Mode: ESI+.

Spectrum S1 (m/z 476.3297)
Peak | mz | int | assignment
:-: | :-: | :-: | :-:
1 | 347.1775 | 100 | C20H28O3P+
2 | 403.2406 | 49 | C24H36O3P+ (C4H11N lost)
3 | 291.1132 | 45 | 
4 | 459.3039 | 14 | C28H44O3P+ (NH3 lost)
5 | 235.0514 | 13 | C12H12O3P+
6 | 89.0597 | 9 | 
7 | 347.8468 | 8 | 
8 | 404.2444 | 8 | 
9 | 57.0704 | 7 | C4H9+
10 | 353.3608 | 6 | 
11 | 303.8228 | 6 | 
12 | 106.8593 | 6 | 
13 | 63.0206 | 6 | 
14 | 59.0608 | 6 | 
Call: [M+NH4]+ of C28H43O3P; best candidate, uncertain: bis(2,4-ditert-butylphenyl) hydrogen phosphite, CC(C)(C)c1ccc(OP(O)Oc2ccc(C(C)(C)C)cc2C(C)(C)C)c(C(C)(C)C)c1. Likely class: Benzene and substituted derivatives. It comes off at 1190 s.
Ranked candidates for C28H43O3P [M+NH4]+: bis(2,4-ditert-butylphenyl) hydrogen phosphite, CC(C)(C)c1ccc(OP(O)Oc2ccc(C(C)(C)C)cc2C(C)(C)C)c(C(C)(C)C)c1 (0.56) | other (0.44)

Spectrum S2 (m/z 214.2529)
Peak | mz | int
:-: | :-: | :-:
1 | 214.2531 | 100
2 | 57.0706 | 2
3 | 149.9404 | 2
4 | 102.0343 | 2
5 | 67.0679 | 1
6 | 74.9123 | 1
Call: Composition C14H32N+; not identified further. It comes off at 1191 s.

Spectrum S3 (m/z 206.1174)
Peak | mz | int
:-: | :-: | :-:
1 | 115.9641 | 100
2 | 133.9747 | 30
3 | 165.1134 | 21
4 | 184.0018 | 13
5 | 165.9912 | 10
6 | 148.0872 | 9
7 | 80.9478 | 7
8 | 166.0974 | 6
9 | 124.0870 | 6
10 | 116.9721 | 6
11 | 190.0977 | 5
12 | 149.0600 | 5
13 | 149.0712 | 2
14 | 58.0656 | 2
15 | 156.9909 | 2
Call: Fragments with one fitting formula: 166.0974 C8H12N3O+, 165.1134 C8H13N4+, 148.0872 C8H10N3+. It comes off at 1201 s.

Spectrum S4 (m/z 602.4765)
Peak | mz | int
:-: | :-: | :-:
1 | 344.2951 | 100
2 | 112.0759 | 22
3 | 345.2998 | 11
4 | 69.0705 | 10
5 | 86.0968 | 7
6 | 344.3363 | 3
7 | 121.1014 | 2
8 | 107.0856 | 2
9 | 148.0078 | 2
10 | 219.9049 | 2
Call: Candidate ion formulas, none certain: C37H64NO5+ 0.52. If C37H64NO5+: fragments: 344.2951 C23H38NO+, 69.0705 C5H9+. It comes off at 1209 s.

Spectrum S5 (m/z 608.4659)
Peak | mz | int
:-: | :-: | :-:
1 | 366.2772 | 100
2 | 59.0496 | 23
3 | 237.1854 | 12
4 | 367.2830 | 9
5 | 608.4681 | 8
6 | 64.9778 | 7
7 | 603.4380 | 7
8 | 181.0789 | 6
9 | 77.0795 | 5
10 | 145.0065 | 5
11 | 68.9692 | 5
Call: Fragments with one fitting formula: 59.0496 C3H7O+. Candidate ion formulas, none certain: C39H62NO4+ 0.15. It comes off at 1214 s.

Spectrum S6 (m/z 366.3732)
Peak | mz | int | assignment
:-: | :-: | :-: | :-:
1 | 284.2946 | 100 | C18H38NO+ (C6H10 lost)
2 | 366.3734 | 93 | precursor
3 | 162.9980 | 18 | 
4 | 285.2976 | 10 | 
5 | 88.0755 | 8 | C4H10NO+
6 | 184.8888 | 7 | 
7 | 90.9767 | 6 | 
8 | 230.9839 | 2 | 
9 | 116.1073 | 2 | 
10 | 71.0859 | 2 | 
Call: Likely N-cyclohexyloctadecanamide, CCCCCCCCCCCCCCCCCC(=O)NC1CCCCC1 or a close isomer (C24H47NO, [M+H]+). It comes off at 1235 s.
Ranked candidates for C24H47NO [M+H]+: N-cyclohexyloctadecanamide, CCCCCCCCCCCCCCCCCC(=O)NC1CCCCC1 (0.76) | other (0.24)

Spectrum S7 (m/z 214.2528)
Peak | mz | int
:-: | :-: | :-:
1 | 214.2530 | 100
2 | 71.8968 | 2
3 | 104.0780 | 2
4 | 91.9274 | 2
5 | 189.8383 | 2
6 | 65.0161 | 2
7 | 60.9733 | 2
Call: Tentative composition C14H32N+. It comes off at 1262 s.

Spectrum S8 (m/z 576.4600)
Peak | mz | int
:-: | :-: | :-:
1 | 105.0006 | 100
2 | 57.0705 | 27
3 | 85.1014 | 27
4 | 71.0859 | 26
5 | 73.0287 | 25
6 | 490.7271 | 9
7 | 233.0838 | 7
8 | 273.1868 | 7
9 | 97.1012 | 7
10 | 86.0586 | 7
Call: Fragments with one fitting formula: 97.1012 C7H13+, 85.1014 C6H13+, 73.0287 C3H5O2+, 71.0859 C5H11+, 57.0705 C4H9+. It comes off at 1284 s.

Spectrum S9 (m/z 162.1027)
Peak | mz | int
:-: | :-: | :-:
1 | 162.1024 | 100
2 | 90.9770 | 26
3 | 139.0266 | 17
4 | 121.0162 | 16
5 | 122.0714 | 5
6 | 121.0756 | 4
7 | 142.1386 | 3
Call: Tentative composition C9H12N3+. This spectrum alone may not be enough to confirm it. It comes off at 1285 s.

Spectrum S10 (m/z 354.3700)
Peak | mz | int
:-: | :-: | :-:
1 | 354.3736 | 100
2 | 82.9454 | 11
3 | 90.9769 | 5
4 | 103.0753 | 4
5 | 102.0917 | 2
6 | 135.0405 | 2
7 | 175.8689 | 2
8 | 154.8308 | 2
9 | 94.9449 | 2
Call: Fragments with one fitting formula: 103.0753 C5H11O2+, 102.0917 C5H12NO+. It comes off at 1305 s.

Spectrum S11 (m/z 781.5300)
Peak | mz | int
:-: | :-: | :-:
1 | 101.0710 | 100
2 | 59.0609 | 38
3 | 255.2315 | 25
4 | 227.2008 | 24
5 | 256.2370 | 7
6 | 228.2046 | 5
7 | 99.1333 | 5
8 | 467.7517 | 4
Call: Fragments with one fitting formula: 101.0710 C4H9N2O+, 59.0609 C2H7N2+. It comes off at 1308 s.

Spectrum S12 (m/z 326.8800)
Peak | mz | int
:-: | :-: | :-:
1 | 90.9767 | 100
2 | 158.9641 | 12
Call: Reads as inorganic or metal-containing ion. It comes off at 1334 s.

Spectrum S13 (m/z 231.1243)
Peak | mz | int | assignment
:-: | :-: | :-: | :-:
1 | 231.1234 | 100 | precursor
2 | 162.9982 | 30 | 
3 | 149.0712 | 24 | C8H9N2O+ (C4H6N2 lost)
4 | 190.0971 | 23 | C10H12N3O+ (C2H3N lost)
5 | 90.9766 | 18 | 
6 | 189.1133 | 17 | C10H13N4+ (C2H2O lost)
7 | 148.0873 | 14 | C8H10N3+ (C4H5NO lost)
8 | 107.0604 | 5 | C6H7N2+
9 | 203.9975 | 5 | 
10 | 167.9628 | 5 | 
11 | 58.0656 | 4 | C3H8N+
12 | 173.2003 | 4 | 
Call: Tentative composition C12H15N4O+. This spectrum alone may not be enough to confirm it. It comes off at 1355 s.

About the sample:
MS platform: Q-Exactive plus
Study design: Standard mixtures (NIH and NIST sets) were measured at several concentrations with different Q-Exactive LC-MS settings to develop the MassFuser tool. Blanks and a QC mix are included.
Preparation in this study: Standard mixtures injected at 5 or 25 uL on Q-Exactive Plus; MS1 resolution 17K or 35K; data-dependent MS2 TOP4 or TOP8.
Dose: concentration level 1
Method: MS1 resolution 35K, TOP4
Material: NIH standard mixture
Run type: standard
Dataset: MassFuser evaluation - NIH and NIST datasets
